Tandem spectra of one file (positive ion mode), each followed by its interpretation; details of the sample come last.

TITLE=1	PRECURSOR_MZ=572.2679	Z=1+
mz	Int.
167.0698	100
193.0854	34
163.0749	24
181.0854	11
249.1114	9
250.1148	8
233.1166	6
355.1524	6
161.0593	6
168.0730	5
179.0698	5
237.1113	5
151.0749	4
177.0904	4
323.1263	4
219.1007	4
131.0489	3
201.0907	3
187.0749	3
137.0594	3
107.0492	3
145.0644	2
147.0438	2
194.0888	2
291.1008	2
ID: [M+NH4]+ of C27H38O12; a weak lead is Ssioriside, COc1cc(CC(CO)C(COC2OCC(O)C(O)C2O)Cc2cc(OC)c(O)c(OC)c2)cc(OC)c1O or something close to it. Class: Lignan glycosides. tR 456 s.
Possible structures for C27H38O12 [M+NH4]+ (probability): Ssioriside, COc1cc(CC(CO)C(COC2OCC(O)C(O)C2O)Cc2cc(OC)c(O)c(OC)c2)cc(OC)c1O 0.68; not listed 0.32
Peak formulas, by exact mass: 151.0749 C9H11O2+; 161.0593 C10H9O2+; 163.0749 C10H11O2+; 167.0698 C9H11O3+; 177.0904 C11H13O2+; 179.0698 C10H11O3+; 181.0854 C10H13O3+; 193.0854 C11H13O3+; 233.1166 C14H17O3+; 237.1113 C13H17O4+; 249.1114 C14H17O4+

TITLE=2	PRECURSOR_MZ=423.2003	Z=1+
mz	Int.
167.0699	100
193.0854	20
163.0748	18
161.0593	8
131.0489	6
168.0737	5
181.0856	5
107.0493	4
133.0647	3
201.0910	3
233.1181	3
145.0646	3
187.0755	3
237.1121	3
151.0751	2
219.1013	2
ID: [M+H]+ of C22H30O8; best candidate, uncertain: 5,5'-Dimethoxysecoisolariciresinol, COc1cc(CC(CO)C(CO)Cc2cc(OC)c(O)c(OC)c2)cc(OC)c1O. Class: Dibenzylbutane lignans. tR 458 s.
Possible structures for C22H30O8 [M+H]+ (probability): 5,5'-Dimethoxysecoisolariciresinol, COc1cc(CC(CO)C(CO)Cc2cc(OC)c(O)c(OC)c2)cc(OC)c1O 0.56; COc1cc(CC(O)C(O)CC(O)CCc2cc(OC)c(O)c(OC)c2)ccc1O 0.04; not listed 0.40
Peak formulas, by exact mass: 107.0493 C7H7O+; 131.0489 C9H7O+; 161.0593 C10H9O2+; 163.0748 C10H11O2+; 167.0699 C9H11O3+; 181.0856 C10H13O3+; 193.0854 C11H13O3+

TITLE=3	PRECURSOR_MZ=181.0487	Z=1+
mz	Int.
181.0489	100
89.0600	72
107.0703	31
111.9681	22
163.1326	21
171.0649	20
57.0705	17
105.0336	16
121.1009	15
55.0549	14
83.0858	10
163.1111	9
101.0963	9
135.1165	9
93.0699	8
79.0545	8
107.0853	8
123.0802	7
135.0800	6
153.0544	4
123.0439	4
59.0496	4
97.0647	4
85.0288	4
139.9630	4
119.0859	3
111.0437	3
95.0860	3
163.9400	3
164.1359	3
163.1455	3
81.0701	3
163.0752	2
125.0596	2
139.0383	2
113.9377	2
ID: Tentative composition C9H9O4+. tR 459 s.

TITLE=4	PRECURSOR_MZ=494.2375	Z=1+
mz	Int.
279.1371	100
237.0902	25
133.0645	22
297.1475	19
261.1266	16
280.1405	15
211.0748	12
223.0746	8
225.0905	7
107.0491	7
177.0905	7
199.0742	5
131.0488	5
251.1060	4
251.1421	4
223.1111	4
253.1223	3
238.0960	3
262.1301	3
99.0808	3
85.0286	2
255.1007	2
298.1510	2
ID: Composition C25H36NO9+; not identified further. tR 460 s.

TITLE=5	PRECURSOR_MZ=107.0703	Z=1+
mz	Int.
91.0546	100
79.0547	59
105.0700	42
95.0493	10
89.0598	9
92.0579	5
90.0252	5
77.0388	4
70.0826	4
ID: Composition C4H11O3+; not identified further. This scan alone may not settle the call. Some main peaks are unassigned, so the spectrum may be mixed. tR 461 s.

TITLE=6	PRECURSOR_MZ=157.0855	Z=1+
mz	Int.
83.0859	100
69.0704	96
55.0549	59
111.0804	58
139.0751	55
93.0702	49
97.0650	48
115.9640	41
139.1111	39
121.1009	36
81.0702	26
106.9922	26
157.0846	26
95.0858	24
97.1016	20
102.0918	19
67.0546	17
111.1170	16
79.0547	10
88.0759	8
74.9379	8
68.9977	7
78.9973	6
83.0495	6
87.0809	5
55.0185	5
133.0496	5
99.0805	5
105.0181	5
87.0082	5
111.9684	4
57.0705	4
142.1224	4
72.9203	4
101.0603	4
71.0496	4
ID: Composition C8H13O3+; not identified further. This scan alone may not settle the call. tR 462 s.
Peak formulas, by exact mass: 55.0185 C3H3O+; 55.0549 C4H7+; 57.0705 C4H9+; 67.0546 C5H7+ (C3H6O3 lost); 68.9977 C3HO2+ (C5H12O lost); 69.0704 C5H9+ (C3H4O3 lost); 79.0547 C6H7+ (C2H6O3 lost); 81.0702 C6H9+ (C2H4O3 lost); 83.0495 C5H7O+ (C3H6O2 lost); 83.0859 C6H11+ (C2H2O3 lost); 87.0082 C3H3O3+ (C5H10 lost); 87.0809 C5H11O+ (C3H2O2 lost); 93.0702 C7H9+ (CH2O2 + H2O lost); 95.0858 C7H11+ (CH2O3 lost); 97.0650 C6H9O+ (C2H4O2 lost); 99.0805 C6H11O+ (C2H2O2 lost); 111.0804 C7H11O+ (CH2O2 lost); 139.0751 C8H11O2+ (H2O lost); 157.0846 C8H13O3+ precursor

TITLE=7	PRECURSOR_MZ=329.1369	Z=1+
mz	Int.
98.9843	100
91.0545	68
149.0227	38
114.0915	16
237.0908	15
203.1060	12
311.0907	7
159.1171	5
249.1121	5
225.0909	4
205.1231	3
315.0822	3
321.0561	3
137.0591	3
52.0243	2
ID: Ion C19H21O5+, likely [M+H]+ of C19H20O5; structure open. tR 463 s.
Possible structures for C19H20O5 [M+H]+ (probability): Casuarinondiol, O=C1CCC(O)Cc2ccc(O)c(c2)-c2cc(ccc2O)CC1O 0.17; O=C1CCc2ccc(O)c(c2)-c2cc(ccc2O)CC(O)C(O)C1 0.07; O=C1CCc2ccc(O)c(c2)-c2cc(ccc2O)CC(O)CC1O 0.04; not listed 0.72
Peak formulas, by exact mass: 91.0545 C7H7+; 149.0227 C8H5O3+; 159.1171 C12H15+; 203.1060 C13H15O2+; 237.0908 C16H13O2+ (C3H8O3 lost); 249.1121 C14H17O4+ (C5H4O lost)

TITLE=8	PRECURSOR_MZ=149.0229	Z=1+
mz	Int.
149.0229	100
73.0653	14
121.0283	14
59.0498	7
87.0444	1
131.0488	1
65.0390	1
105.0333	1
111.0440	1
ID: Composition C8H5O3+; not identified further. This scan alone may not settle the call. tR 463 s.

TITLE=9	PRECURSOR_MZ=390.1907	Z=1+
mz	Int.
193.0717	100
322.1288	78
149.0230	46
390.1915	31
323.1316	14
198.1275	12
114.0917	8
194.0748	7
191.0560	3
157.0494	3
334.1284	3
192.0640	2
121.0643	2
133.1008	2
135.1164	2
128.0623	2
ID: Likely Roquefortine C, C=CC(C)(C)C12CC3C(O)=NC(=Cc4cnc[nH]4)C(=O)N3C1Nc1ccccc12 (C22H23N5O2, [M+H]+). tR 464 s.
Possible structures for C22H23N5O2 [M+H]+ (probability): Roquefortine C, C=CC(C)(C)C12CC3C(O)=NC(=Cc4cnc[nH]4)C(=O)N3C1Nc1ccccc12 0.85; not listed 0.15
Peak formulas, by exact mass: 114.0917 C6H12NO+; 193.0717 C8H9N4O2+; 198.1275 C14H16N+; 322.1288 C17H16N5O2+ from *C12CC3C(O)=NC(=Cc4cnc[nH]4)C(=O)N3C1Nc1ccccc12; 390.1915 C22H24N5O2+ precursor

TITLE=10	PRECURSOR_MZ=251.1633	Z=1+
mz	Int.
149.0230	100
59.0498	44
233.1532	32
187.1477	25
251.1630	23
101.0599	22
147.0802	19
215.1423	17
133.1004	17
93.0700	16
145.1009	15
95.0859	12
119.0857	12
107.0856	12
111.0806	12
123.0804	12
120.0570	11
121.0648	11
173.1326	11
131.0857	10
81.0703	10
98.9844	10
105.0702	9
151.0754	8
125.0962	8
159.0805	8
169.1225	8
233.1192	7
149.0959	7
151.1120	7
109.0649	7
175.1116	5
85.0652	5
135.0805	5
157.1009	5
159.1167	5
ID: Ion C15H23O3+, likely [M+H]+ of C15H22O3; structure open. tR 465 s.
Peak formulas, by exact mass: 59.0498 C3H7O+; 81.0703 C6H9+; 85.0652 C5H9O+; 93.0700 C7H9+; 95.0859 C7H11+; 101.0599 C5H9O2+; 105.0702 C8H9+; 107.0856 C8H11+; 109.0649 C7H9O+; 111.0806 C7H11O+; 119.0857 C9H11+; 120.0570 C8H8O+•; 121.0648 C8H9O+; 123.0804 C8H11O+; 125.0962 C8H13O+; 131.0857 C10H11+; 133.1004 C10H13+; 135.0805 C9H11O+; 145.1009 C11H13+; 147.0802 C10H11O+; 149.0959 C10H13O+; 151.0754 C9H11O2+; 151.1120 C10H15O+; 157.1009 C12H13+ (C3H10O3 lost); 159.1167 C12H15+ (C3H8O3 lost); 169.1225 C10H17O2+ (C5H6O lost); 173.1326 C13H17+ (C2H6O3 lost); 175.1116 C12H15O+ (C3H8O2 lost); 187.1477 C14H19+ (CH2O2 + H2O lost); 215.1423 C15H19O+ (2 H2O lost); 233.1532 C15H21O2+ (H2O lost); 251.1630 C15H23O3+ precursor

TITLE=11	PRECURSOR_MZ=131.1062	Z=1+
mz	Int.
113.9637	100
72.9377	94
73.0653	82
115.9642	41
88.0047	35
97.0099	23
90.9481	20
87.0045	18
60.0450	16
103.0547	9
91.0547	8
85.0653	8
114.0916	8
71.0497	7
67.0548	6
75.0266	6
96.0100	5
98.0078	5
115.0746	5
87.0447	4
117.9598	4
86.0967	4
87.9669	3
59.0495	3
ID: Ion C7H15O2+, likely [M+H]+ of C7H14O2; structure open. Some main peaks are unassigned, so the spectrum may be mixed. tR 465 s.

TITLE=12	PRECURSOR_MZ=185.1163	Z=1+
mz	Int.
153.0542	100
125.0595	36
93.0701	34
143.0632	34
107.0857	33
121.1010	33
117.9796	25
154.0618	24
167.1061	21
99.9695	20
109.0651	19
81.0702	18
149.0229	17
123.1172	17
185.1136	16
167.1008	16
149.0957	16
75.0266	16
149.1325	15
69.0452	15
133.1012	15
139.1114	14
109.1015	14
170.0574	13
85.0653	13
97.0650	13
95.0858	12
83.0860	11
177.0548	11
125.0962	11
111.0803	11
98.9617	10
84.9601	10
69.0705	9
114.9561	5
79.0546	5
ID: Ion C10H17O3+, likely [M+H]+ of C10H16O3; structure open. tR 466 s.

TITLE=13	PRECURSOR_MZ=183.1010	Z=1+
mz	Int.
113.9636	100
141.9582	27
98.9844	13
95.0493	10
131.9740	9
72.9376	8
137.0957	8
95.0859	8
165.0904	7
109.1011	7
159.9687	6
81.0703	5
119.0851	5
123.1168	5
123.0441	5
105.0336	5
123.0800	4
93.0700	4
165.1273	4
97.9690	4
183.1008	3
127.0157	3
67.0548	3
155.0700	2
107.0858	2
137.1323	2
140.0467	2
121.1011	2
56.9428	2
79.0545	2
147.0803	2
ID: Tentative composition C10H15O3+. Some main peaks are unassigned, so the spectrum may be mixed. tR 466 s.

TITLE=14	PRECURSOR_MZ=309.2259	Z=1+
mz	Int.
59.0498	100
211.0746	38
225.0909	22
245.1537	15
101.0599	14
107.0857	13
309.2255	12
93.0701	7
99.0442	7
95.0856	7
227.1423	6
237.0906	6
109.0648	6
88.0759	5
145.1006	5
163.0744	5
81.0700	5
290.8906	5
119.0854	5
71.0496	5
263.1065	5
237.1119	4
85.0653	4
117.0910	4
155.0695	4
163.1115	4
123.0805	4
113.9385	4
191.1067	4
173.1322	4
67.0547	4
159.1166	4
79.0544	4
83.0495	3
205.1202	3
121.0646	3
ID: Ion C15H33O6+, likely [M+H]+ of C15H32O6; structure open. tR 467 s.
Possible structures for C15H32O6 [M+H]+ (probability): PPG (5), CC(O)COC(C)COC(C)COC(C)COC(C)CO 0.32; 1,2,3-Tris((1-ethoxy)ethoxy)propane, CCOC(C)OCC(COC(C)OCC)OC(C)OCC 0.12; CC(O)COC(C)COCC(C)OCC(C)OCC(C)O 0.05; not listed 0.51
Peak formulas, by exact mass: 59.0498 C3H7O+; 71.0496 C4H7O+; 81.0700 C6H9+; 85.0653 C5H9O+; 93.0701 C7H9+; 95.0856 C7H11+; 99.0442 C5H7O2+; 101.0599 C5H9O2+; 107.0857 C8H11+; 109.0648 C7H9O+; 117.0910 C6H13O2+; 119.0854 C9H11+; 145.1006 C11H13+; 155.0695 C8H11O3+; 309.2255 C15H33O6+ precursor

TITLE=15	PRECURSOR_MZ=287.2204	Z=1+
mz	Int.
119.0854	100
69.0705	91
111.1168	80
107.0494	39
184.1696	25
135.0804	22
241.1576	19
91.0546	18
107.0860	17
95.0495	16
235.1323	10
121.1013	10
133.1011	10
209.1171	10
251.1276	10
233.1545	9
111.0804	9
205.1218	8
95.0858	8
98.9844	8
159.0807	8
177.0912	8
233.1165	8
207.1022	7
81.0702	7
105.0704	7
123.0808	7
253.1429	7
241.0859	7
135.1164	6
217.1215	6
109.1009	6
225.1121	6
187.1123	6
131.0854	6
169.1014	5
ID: Ion C16H31O4+, likely [M+H]+ of C16H30O4; structure open. tR 469 s.
Peak formulas, by exact mass: 69.0705 C5H9+; 81.0702 C6H9+; 91.0546 C7H7+; 95.0495 C6H7O+; 95.0858 C7H11+; 105.0704 C8H9+; 107.0494 C7H7O+; 107.0860 C8H11+; 109.1009 C8H13+; 111.0804 C7H11O+; 111.1168 C8H15+; 119.0854 C9H11+; 121.1013 C9H13+; 123.0808 C8H11O+; 131.0854 C10H11+; 133.1011 C10H13+; 135.0804 C9H11O+; 135.1164 C10H15+

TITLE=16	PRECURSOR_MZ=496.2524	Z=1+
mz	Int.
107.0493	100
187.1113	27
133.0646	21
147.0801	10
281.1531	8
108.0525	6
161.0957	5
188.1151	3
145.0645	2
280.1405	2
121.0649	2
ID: [M+NH4]+ of C25H34O9; a weak lead is OCC1OC(OC(CCc2ccc(O)cc2)CC(O)CCc2ccc(O)cc2)C(O)C(O)C1O or something close to it. tR 469 s.
Possible structures for C25H34O9 [M+NH4]+ (probability): OCC1OC(OC(CCc2ccc(O)cc2)CC(O)CCc2ccc(O)cc2)C(O)C(O)C1O 0.52; OCC1OC(OC(CCc2ccc(O)cc2)C(O)CCCc2ccc(O)cc2)C(O)C(O)C1O 0.06; not listed 0.42
Peak formulas, by exact mass: 107.0493 C7H7O+; 133.0646 C9H9O+; 147.0801 C10H11O+; 161.0957 C11H13O+; 187.1113 C13H15O+

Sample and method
Organisms in the study include: Bacteria, Fungi
Instrument: Q Exactive Plus
Study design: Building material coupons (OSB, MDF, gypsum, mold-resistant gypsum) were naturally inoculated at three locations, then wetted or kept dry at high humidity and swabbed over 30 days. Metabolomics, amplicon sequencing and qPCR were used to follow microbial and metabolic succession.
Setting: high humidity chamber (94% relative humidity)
Material: building material coupon swab
Data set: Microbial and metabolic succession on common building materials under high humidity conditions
